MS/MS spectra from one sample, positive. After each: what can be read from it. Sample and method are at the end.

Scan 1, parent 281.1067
[81.0449,42] "C4H5N2+"
[122.0713,217] "C6H8N3+ loss of C6H9NO2S"
[123.0791,651] "C6H9N3+•"
[165.0772,90] "C7H9N4O+ loss of C5H8OS"
[263.1033,70]
[263.1395,68]
[281.1079,999] "C12H17N4O2S+ precursor"
Result: C12H17N4O2S+; most likely C12H16N4O2S as [M+H]+. No structure assigned. RT = 136 s.
Possible structures (probability): Cc1ncc(Cn2c(C)c(CCO)sc2=O)c(N)n1 as [M+H]+ (37%); Cc1ncc(C[n+]2csc(C(O)CO)c2C)c(N)n1 as [M]+ (9%); not listed (54%)

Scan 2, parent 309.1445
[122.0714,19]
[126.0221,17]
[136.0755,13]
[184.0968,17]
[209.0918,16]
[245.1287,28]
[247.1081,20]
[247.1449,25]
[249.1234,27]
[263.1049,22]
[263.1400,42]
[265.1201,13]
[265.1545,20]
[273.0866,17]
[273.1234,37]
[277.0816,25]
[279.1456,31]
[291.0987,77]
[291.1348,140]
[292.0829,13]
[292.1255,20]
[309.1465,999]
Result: Precursor loses H2O to 291.1348, 2 H2O to 273.1234, C2H4O2 to 249.1234, CH2O2 + H2O to 245.1287. Low-mass fragments fit 136.0755 C8H10NO+, 122.0714 C6H8N3+. RT = 140 s

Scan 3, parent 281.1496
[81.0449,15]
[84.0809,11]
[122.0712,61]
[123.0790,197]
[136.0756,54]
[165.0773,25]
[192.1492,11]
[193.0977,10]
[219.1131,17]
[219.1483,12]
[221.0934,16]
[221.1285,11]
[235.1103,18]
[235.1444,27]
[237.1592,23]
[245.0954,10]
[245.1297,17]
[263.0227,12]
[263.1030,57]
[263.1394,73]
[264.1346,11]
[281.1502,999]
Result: Best ion formula, uncertain: C14H21N2O4+. This scan alone may not settle the call. RT = 140 s

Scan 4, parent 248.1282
[160.0754,25] "C10H10NO+ loss of C4H8O2"
[160.1121,14] "C11H14N+ loss of C3H4O3"
[166.1223,13] "C10H16NO+ loss of C4H2O2"
[176.1069,13] "C11H14NO+ loss of C3H4O2"
[186.1274,11] "C13H16N+ loss of CH2O3"
[188.1061,18] "C12H14NO+ loss of C2H4O2"
[195.0651,20]
[195.1021,11] "C11H15O3+ loss of C3H3N"
[202.0861,14] "C12H12NO2+ loss of C2H6O"
[202.1219,31] "C13H16NO+ loss of CH2O2"
[203.1171,11]
[204.1368,15]
[204.1502,17]
[213.0758,16]
[220.0595,19]
[230.0456,19]
[230.0818,14]
[230.0955,21]
[230.1151,62]
[231.0747,14]
[231.1110,15]
[248.1291,999] "C14H18NO3+ precursor"
Result: Best ion formula, uncertain: C14H18NO3+. RT = 140 s

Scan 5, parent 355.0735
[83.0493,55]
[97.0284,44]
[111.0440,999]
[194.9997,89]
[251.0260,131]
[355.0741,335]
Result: Formula candidates: C19H16O5P+, score 0.74; C20H16ClO4+, score 0.11. Top candidate: [M+H]+ of C19H15O5P. If C19H16O5P+: peaks explained: 111.0440 C6H7O2+, 97.0284 C5H5O2+, 83.0493 C5H7O+. RT = 142 s

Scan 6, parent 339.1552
[84.0810,17] "C5H10N+"
[111.0440,87] "C6H7O2+"
[138.0553,27] "C7H8NO2+"
[140.0707,19] "C7H10NO2+ loss of C9H13NO4"
[166.0498,17] "C8H8NO3+ loss of C8H15NO3"
[241.0721,36]
[259.1440,26] "C15H19N2O2+ loss of CH4O4"
[275.1012,23]
[275.1369,23]
[277.1553,29] "C15H21N2O3+ loss of CH2O3"
[279.1344,24] "C14H19N2O4+ loss of C2H4O2"
[293.1123,30] "C14H17N2O5+ loss of C2H6O"
[293.1507,40]
[295.1675,32]
[303.0959,21]
[303.1338,29] "C16H19N2O4+ loss of 2 H2O"
[304.1218,18]
[321.1083,95]
[321.1451,164] "C16H21N2O5+ loss of H2O"
[321.1848,20]
[322.1367,18]
[339.1562,999] "C16H23N2O6+ precursor"
Result: Best ion formula, uncertain: C16H23N2O6+. This scan alone may not settle the call. RT = 142 s

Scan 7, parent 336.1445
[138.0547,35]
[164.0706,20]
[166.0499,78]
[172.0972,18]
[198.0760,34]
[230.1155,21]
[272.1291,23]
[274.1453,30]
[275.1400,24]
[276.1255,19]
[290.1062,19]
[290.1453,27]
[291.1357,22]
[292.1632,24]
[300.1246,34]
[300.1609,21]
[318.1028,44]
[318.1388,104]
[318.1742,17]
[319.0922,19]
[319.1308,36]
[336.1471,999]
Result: Precursor loses CH2O2 + H2O to 272.1291. Low-mass fragments fit 172.0972 C8H14NO3+, 138.0547 C7H8NO2+. RT = 143 s

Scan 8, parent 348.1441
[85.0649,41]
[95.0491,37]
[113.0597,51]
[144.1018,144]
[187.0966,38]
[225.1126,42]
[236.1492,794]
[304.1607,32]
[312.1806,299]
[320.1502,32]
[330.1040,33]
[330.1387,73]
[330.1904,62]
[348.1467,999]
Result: Low-mass fragments fit 144.1018 C7H14NO2+, 113.0597 C6H9O2+, 85.0649 C5H9O+. RT = 145 s

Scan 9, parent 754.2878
[84.0445,113] "C4H6NO+"
[98.0600,44] "C5H8NO+"
[126.0549,498] "C6H8NO2+"
[138.0549,999] "C7H8NO2+"
[144.0655,170] "C6H10NO3+"
[168.0654,381] "C8H10NO3+"
[186.0760,424] "C8H12NO4+"
[204.0864,56] "C8H14NO5+"
[276.1077,928] "C11H18NO7+"
[294.1176,42] "C11H20NO8+"
[479.1871,64] "C19H31N2O12+"
Result: [M+H-H2O]+ of C30H49N3O20; a weak lead is CC(=O)NC1C(OC2C(CO)OC(O)C(NC(C)=O)C2OC(C)C(=O)O)OC(CO)C(OC2OC(CO)C(O)C(OC(C)C(=O)O)C2NC(C)=O)C1O or something close to it. Likely class: Organooxygen compounds. RT = 146 s.
Possible structures for C30H49N3O20 [M+H-H2O]+ (probability): CC(=O)NC1C(OC2C(CO)OC(O)C(NC(C)=O)C2OC(C)C(=O)O)OC(CO)C(OC2OC(CO)C(O)C(OC(C)C(=O)O)C2NC(C)=O)C1O (23%); not listed (77%)

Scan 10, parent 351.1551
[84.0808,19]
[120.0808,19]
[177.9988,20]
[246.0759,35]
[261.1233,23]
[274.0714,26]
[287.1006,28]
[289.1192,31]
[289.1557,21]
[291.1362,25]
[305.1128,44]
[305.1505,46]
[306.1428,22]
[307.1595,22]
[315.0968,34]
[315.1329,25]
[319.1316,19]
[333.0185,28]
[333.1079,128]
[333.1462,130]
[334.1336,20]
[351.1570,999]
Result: Best ion formula, uncertain: C17H23N2O6+. This scan alone may not settle the call. RT = 150 s

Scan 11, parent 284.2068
[75.0443,87] "C3H7O2+"
[87.0441,346] "C4H7O2+ loss of C8H23NO4"
[89.0598,586] "C4H9O2+ loss of C8H21NO4"
[97.0284,74] "C5H5O2+ loss of C7H25NO4"
[98.0713,57]
[103.0390,129] "C4H7O3+ loss of C8H23NO3"
[133.0858,508]
[151.0964,50] "C6H15O4+ loss of C6H15NO2"
[177.1123,90]
[189.0757,50]
[221.1021,56]
[239.1490,999] "C10H23O6+ loss of C2H7N"
Result: Tentatively 3,6,9,12,15-Pentaoxaheptadecan-1-ol, CCOCCOCCOCCOCCOCCO (C12H26O6, [M+NH4]+). RT = 150 s.
Possible structures for C12H26O6 [M+NH4]+ (probability): 3,6,9,12,15-Pentaoxaheptadecan-1-ol, CCOCCOCCOCCOCCOCCO (51%); not listed (49%)

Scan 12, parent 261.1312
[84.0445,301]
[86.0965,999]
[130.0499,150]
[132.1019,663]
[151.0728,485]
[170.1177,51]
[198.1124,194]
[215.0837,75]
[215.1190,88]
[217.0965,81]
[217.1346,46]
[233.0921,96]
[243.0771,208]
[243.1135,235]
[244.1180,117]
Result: Low-mass fragments fit 170.1177 C9H16NO2+, 132.1019 C6H14NO2+, 86.0965 C5H12N+, 84.0445 C4H6NO+. RT = 153 s

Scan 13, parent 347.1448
[96.0443,51] "C5H6NO+"
[98.0600,51] "C5H8NO+"
[126.0549,141] "C6H8NO2+"
[138.0549,999] "C7H8NO2+"
[144.0655,167] "C6H10NO3+"
[162.0762,47] "C6H12NO4+ loss of C8H11NO4"
[168.0655,228] "C8H10NO3+ loss of C6H13NO5"
[186.0761,102] "C8H12NO4+ loss of C6H11NO4"
Result: Tentatively (NAM)-A, CC(=O)NC1C(O)OC(CO)C(O)C1OC(C)C(=O)NC(C)C(=O)O (C14H24N2O9, [M+H-H2O]+). Likely class: Organooxygen compounds. RT = 154 s.
Possible structures for C14H24N2O9 [M+H-H2O]+ (probability): (NAM)-A, CC(=O)NC1C(O)OC(CO)C(O)C1OC(C)C(=O)NC(C)C(=O)O (51%); not listed (49%)

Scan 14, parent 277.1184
[80.0497,41] "C5H6N+ loss of C9H11NO4"
[83.0492,13] "C5H7O+ loss of C9H10N2O3"
[114.0550,49] "C5H8NO2+ loss of C9H9NO2"
[116.0706,32] "C5H10NO2+ loss of C9H7NO2"
[135.1169,25] "C10H15+ loss of C4H2N2O4"
[191.0811,14] "C10H11N2O2+ loss of C4H6O2"
[191.1187,13] "C11H15N2O+ loss of C3H2O3"
[213.0671,17]
[215.1181,27] "C13H15N2O+ loss of CH2O3"
[217.0610,15] "C11H9N2O3+ loss of C3H8O"
[217.0979,26] "C12H13N2O2+ loss of C2H4O2"
[231.0776,52]
[231.1131,97] "C13H15N2O2+ loss of CH2O2"
[233.0916,13] "C12H13N2O3+ loss of C2H4O"
[233.1275,46] "C13H17N2O2+ loss of CO2"
[233.1617,17]
[249.1241,17] "C13H17N2O3+ loss of CO"
[259.0716,191]
[259.1082,148] "C14H15N2O3+ loss of H2O"
[259.1450,36]
[260.1296,20]
[277.1195,999] "C14H17N2O4+ precursor"
Result: C14H17N2O4+; most likely C14H16N2O4 as [M+H]+. No structure assigned. This scan alone may not settle the call. RT = 156 s

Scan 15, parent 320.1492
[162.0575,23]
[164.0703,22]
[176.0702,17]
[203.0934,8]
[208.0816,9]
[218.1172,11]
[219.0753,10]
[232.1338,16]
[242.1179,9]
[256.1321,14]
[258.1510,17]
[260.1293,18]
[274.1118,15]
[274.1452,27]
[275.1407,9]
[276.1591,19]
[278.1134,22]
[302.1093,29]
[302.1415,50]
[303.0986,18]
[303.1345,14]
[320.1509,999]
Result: C17H22NO5+; most likely C17H21NO5 as [M+H]+. No structure assigned. RT = 158 s

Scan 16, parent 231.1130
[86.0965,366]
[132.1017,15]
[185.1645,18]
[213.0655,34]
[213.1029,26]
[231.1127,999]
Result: Best ion formula, uncertain: C13H15N2O2+. RT = 158 s

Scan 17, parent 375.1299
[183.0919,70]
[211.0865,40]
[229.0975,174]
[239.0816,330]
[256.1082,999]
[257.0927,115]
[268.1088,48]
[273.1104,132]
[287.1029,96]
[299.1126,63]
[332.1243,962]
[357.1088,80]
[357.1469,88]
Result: Precursor loses HNCO to 332.1243. Formula candidates: C17H19N4O6+, score 0.80. Top candidate: [M+H]+ of C17H18N4O6. If C17H19N4O6+: assigned ions: 332.1243 C16H18N3O5+, 287.1029 C15H15N2O4+, 268.1088 C15H14N3O2+, 257.0927 C14H13N2O3+, 256.1082 C14H14N3O2+, 239.0816 C14H11N2O2+, 229.0975 C13H13N2O2+, 211.0865 C13H11N2O+, 183.0919 C12H11N2+. RT = 159 s

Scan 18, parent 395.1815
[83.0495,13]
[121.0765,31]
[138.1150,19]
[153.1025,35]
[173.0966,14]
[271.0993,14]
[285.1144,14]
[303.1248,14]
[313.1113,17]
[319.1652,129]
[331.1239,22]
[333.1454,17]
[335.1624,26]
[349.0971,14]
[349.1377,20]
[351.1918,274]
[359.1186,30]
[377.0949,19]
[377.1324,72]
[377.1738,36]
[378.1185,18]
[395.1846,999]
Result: Precursor loses CO2 to 351.1918. Formula candidates: C19H27N2O7+, score 0.74. Top candidate: [M+H]+ of C19H26N2O7. If C19H27N2O7+: fragments: 351.1918 C18H27N2O5+, 333.1454 C17H21N2O5+, 319.1652 C17H23N2O4+, 173.0966 C12H13O+, 153.1025 C8H13N2O+, 121.0765 C7H9N2+, 83.0495 C5H7O+. RT = 161 s

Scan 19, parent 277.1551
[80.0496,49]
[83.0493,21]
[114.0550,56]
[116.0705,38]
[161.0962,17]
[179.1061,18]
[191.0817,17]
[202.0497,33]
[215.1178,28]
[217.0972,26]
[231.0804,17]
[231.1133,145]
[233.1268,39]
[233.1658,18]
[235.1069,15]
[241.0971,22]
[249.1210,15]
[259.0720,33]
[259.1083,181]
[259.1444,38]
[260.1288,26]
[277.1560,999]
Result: Precursor loses NH3 to 260.1288, H2O to 259.1444, C2H6O to 231.1133. Low-mass fragments fit 116.0705 C5H10NO2+, 114.0550 C5H8NO2+, 83.0493 C5H7O+, 80.0496 C5H6N+. RT = 162 s

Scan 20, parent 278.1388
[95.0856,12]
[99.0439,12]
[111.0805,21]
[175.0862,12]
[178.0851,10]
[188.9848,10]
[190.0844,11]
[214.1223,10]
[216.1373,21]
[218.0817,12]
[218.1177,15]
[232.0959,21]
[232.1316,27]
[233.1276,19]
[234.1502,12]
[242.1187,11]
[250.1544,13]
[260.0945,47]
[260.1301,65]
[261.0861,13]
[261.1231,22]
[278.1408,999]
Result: Precursor loses C2H6O to 232.0959, C2H4O2 to 218.1177, CH2O2 + H2O to 214.1223. Low-mass fragments fit 111.0805 C7H11O+, 99.0439 C5H7O2+, 95.0856 C7H11+. RT = 163 s

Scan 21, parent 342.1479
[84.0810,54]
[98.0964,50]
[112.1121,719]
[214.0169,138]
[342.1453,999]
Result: Low-mass fragments fit 112.1121 C7H14N+, 98.0964 C6H12N+, 84.0810 C5H10N+. Formula candidates: C15H24N3O4S+, score 0.23. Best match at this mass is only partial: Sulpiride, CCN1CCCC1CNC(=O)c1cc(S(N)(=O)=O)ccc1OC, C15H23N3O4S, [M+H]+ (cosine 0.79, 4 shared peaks). RT = 163 s

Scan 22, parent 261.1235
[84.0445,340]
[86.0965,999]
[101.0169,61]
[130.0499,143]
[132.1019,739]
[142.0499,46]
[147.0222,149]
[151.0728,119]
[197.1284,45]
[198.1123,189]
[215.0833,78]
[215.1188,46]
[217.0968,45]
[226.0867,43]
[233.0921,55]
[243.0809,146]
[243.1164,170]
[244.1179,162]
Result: Formula candidates: C14H17N2O3+, score 0.94. If C14H17N2O3+: fragment formulas: 233.0921 C12H13N2O3+, 226.0867 C14H12NO2+, 217.0968 C12H13N2O2+, 215.1188 C13H15N2O+, 142.0499 C6H8NO3+, 130.0499 C5H8NO3+, 86.0965 C5H12N+, 84.0445 C4H6NO+. RT = 164 s

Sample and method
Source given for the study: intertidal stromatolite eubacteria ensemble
MS platform: Q Exactive
Run details: site: S8; method: C18 reverse phase, positive ESI, Q Exactive; setting: stromatolite barrage pool; material: pool water (dissolved organic matter); extract: methanol (100%)
Project: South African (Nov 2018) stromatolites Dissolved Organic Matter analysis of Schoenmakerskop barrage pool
